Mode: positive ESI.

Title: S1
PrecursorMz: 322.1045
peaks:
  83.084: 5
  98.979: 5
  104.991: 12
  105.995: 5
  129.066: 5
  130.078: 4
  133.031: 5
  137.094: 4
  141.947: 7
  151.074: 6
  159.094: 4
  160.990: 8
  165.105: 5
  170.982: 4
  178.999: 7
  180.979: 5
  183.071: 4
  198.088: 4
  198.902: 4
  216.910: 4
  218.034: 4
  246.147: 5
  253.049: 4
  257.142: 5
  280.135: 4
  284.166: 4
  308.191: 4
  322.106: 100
Tentative composition C17H17NNaO4+. Another ion of the same compound would help confirm this. It comes off at 5.2 min.

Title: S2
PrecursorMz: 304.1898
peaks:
  130.064: 10  # C9H8N+
  146.061: 8
  158.061: 14
  159.067: 23  # C10H9NO+•
  160.072: 5
  162.052: 5
  171.069: 6
  172.076: 6
  174.056: 8
  176.071: 9  # C10H10NO2+
  184.074: 7
  185.082: 5
  186.091: 6  # C12H12NO+
  198.091: 19
  199.096: 5
  202.086: 4  # C12H12NO2+
  226.122: 5  # C15H16NO+
  286.179: 100  # C18H24NO2+
  287.183: 21
  304.190: 27  # precursor
Tentative composition C18H26NO3+. This scan alone may not settle the call. It comes off at 5.3 min.

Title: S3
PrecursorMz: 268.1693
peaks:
  130.064: 5  # C9H8N+
  136.065: 5
  158.061: 7
  159.068: 100  # C10H9NO+•
  160.070: 9
  160.085: 12
  184.077: 5
  186.090: 5  # C12H12NO+
  198.093: 14
  199.097: 10
  268.169: 50  # precursor
Ion C18H22NO+, likely [M+H]+ of C18H21NO; structure open. Class: Quinolines and derivatives. This scan alone may not settle the call. It comes off at 5.3 min.
Chance of each structure for C18H21NO [M+H]+: CCCCCC=CC=Cc1cc(=O)c2ccccc2[nH]1 (in silico), p=0.09; CCCCC=C1CC1c1[nH]c2ccccc2c(=O)c1C, p=0.04; none of these, p=0.87

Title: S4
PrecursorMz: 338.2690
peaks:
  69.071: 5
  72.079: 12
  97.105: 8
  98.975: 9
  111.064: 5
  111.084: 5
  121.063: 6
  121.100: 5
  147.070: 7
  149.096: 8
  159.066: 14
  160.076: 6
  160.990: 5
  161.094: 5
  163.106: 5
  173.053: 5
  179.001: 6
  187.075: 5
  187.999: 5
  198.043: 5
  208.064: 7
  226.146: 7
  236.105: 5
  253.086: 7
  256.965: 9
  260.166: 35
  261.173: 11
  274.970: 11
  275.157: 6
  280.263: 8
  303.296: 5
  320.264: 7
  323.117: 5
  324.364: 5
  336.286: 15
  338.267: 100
Tentative composition C20H36NO3+. It comes off at 5.5 min.

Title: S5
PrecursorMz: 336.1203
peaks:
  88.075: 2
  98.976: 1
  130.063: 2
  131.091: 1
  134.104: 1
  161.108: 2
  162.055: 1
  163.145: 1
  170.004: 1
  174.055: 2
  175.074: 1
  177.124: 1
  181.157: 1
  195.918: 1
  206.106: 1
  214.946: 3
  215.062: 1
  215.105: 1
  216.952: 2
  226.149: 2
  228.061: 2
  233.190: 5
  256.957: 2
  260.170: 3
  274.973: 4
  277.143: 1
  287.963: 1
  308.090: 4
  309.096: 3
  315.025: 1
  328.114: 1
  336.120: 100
Tentative composition C18H19NNaO4+. This scan alone may not settle the call. It comes off at 5.5 min.

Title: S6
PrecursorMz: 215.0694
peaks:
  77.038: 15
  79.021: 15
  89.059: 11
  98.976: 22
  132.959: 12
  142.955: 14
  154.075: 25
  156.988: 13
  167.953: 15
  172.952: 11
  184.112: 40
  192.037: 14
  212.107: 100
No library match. Formula: undetermined. Fragments with one fitting formula: 89.059 C4H9O2+, 77.038 C6H5+. It comes off at 5.6 min.

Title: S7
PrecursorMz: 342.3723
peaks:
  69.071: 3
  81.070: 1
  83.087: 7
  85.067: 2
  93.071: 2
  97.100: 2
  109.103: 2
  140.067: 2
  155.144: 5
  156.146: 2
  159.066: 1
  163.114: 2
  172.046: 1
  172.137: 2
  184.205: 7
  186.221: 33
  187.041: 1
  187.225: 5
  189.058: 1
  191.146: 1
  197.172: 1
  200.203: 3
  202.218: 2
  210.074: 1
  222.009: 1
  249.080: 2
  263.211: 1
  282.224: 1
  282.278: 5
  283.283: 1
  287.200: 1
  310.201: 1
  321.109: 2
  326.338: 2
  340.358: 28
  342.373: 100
Tentative composition C22H48NO+. This scan alone may not settle the call. It comes off at 5.8 min.

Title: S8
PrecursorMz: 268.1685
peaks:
  130.065: 4  # C9H8N+
  136.062: 3
  145.051: 14  # C9H7NO+•
  156.081: 4  # C11H10N+
  158.062: 6
  159.067: 62  # C10H9NO+•
  172.075: 17  # C11H10NO+
  183.068: 34  # C12H9NO+•
  184.074: 23  # C12H10NO+
  185.082: 6
  186.092: 3
  196.075: 25  # C13H10NO+
  197.081: 11
  198.091: 11  # C13H12NO+
  199.098: 5
  210.091: 77  # C14H12NO+
  211.097: 47
  212.104: 13
  224.107: 4  # C15H14NO+
  268.169: 100
Ion C18H22NO+, likely [M+H]+ of C18H21NO; structure open. Class: Quinolines and derivatives. It comes off at 6.1 min.
Chance of each structure for C18H21NO [M+H]+: CCCCCC=CC=Cc1cc(=O)c2ccccc2[nH]1 (in silico), p=0.11; CCCCC=C1CC1c1[nH]c2ccccc2c(=O)c1C, p=0.05; none of these, p=0.84

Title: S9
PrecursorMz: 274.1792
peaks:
  77.039: 2
  146.061: 9
  147.064: 4
  175.062: 51  # C10H9NO2+•
  188.073: 11
  189.078: 4
  202.087: 13  # C12H12NO2+
  232.059: 2
  258.145: 2
  274.180: 100  # precursor
Ion C17H24NO2+, likely [M+H]+ of C17H23NO2; structure open. This scan alone may not settle the call. It comes off at 6.1 min.
Chance of each structure for C17H23NO2 [M+H]+: 1-hydroxy-2-octylquinolin-4-one, CCCCCCCCc1cc(=O)c2ccccc2n1O, p=0.10; 2-heptyl-1-methoxy-4(1H)-quinolinone, CCCCCCCc1cc(=O)c2ccccc2n1OC, p=0.08; 3-hydroxy-2-octyl-1H-quinolin-4-one, CCCCCCCCc1nc2ccccc2c(O)c1O (in silico), p=0.04; none of these, p=0.78

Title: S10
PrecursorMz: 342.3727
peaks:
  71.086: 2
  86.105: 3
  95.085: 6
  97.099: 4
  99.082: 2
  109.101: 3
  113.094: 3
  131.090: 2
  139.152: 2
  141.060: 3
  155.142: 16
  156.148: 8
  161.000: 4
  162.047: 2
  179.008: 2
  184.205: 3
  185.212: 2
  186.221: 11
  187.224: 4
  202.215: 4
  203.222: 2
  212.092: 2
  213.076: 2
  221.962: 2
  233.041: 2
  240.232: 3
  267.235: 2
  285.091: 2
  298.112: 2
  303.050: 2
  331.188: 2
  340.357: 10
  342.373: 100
Tentative composition C22H48NO+. This scan alone may not settle the call. It comes off at 6.1 min.

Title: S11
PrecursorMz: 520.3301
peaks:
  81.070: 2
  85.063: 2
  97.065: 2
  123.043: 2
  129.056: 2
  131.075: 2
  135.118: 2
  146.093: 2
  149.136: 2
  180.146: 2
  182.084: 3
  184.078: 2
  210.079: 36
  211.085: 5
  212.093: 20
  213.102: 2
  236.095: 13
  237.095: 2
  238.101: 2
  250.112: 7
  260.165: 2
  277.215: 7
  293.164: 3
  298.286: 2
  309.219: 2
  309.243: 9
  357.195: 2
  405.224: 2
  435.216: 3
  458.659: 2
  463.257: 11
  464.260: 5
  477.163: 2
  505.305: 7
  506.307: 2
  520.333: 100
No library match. Formula: undetermined. Fragments with one fitting formula: 97.065 C6H9O+, 81.070 C6H9+. It comes off at 6.2 min.

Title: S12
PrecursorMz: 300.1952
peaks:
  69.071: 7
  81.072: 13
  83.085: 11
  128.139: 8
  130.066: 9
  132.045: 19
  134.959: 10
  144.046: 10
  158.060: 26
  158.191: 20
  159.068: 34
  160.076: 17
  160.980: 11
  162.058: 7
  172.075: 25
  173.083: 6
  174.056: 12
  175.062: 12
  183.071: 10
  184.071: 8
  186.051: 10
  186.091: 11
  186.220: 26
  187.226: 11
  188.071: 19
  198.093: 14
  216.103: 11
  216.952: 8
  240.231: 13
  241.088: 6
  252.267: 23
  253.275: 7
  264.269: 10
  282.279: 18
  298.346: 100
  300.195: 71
The ion is C19H26NO2+. It comes off at 6.2 min.

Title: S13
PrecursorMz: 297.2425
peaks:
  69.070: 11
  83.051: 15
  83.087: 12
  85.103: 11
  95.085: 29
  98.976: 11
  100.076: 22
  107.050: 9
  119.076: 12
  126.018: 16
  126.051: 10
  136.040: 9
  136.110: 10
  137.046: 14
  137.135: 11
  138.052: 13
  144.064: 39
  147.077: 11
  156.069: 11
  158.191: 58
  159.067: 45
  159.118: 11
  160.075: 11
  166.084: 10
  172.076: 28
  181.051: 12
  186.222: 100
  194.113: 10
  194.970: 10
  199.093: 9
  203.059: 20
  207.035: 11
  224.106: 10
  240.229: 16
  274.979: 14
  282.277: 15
Tentative composition C18H33O3+. This scan alone may not settle the call. Much of the strong signal is not assigned to this ion. It comes off at 6.2 min.

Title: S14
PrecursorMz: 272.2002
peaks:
  159.068: 27  # C10H9NO+•
  160.072: 4
  172.075: 11  # C11H10NO+
  173.081: 3
  184.075: 2
  185.080: 3
  186.088: 2
  270.184: 1
  272.200: 100  # precursor
Likely 2-Nonylquinolin-4(1h)-One, CCCCCCCCCc1cc(=O)c2ccccc2[nH]1 or a close isomer (C18H25NO, [M+H]+). Class: Quinolines and derivatives. It comes off at 6.3 min.
Chance of each structure for C18H25NO [M+H]+: 2-Nonylquinolin-4(1h)-One, CCCCCCCCCc1cc(=O)c2ccccc2[nH]1, p=0.33; 3-methyl-2-octyl-1H-quinolin-4-one, CCCCCCCCc1[nH]c2ccccc2c(=O)c1C, p=0.04; none of these, p=0.63

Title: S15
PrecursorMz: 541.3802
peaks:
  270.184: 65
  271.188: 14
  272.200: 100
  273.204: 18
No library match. Tentative formulas, best first: C29H53N2O7+ (score 0.14, explains 96%). It comes off at 6.3 min.

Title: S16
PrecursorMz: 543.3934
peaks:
  270.184: 57  # C18H24NO+
  271.188: 15
  272.200: 100  # C18H26NO+
  273.203: 25
Tentative composition C36H51N2O2+. It comes off at 6.3 min.

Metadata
Source: Pseudomonas aeruginosa
Instrument: impact
Strain: PAO1
Setting: static 24-well plate, 37 C
Time: 72 h
Medium: SDSU artificial sputum medium
Porcine gastric mucin % w/v: 2
Study: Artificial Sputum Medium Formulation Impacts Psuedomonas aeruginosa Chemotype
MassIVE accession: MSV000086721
